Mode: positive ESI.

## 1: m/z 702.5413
intense, 50-100% | 364.236
moderate, 15-50% | 339.269 [C24H35O+]
faint, 0-15% | 390.296 392.284 684.573
Which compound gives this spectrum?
Composition C39H77NO7P+; not identified further. Class: Glycerophospholipids. This scan alone may not settle the call. Elutes at 59.1 min.

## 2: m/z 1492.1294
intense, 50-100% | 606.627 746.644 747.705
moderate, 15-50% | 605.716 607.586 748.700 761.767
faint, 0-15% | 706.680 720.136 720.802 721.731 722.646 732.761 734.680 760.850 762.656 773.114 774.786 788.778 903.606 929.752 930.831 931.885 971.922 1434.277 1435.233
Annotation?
Ion formula probably C82H161N2O16P2+. This ion alone may not settle the call. Some main peaks are unassigned, so the spectrum may be mixed. Elutes at 59.0 min.

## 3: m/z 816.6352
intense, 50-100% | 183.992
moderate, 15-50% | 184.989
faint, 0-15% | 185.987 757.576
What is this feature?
Ion formula probably C46H89NO8P+. What was isolated is the M+2 isotope of that ion. Elutes at 59.1 min.

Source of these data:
Organism: Homo sapiens
Acquired on: LTQ Orbitrap Velos
Sample metadata: material: Calu-3 2B4 cells; method: lipidomics, positive mode; treatment: MERS-CoV delta4b mutant infection; time: 3 hours
Data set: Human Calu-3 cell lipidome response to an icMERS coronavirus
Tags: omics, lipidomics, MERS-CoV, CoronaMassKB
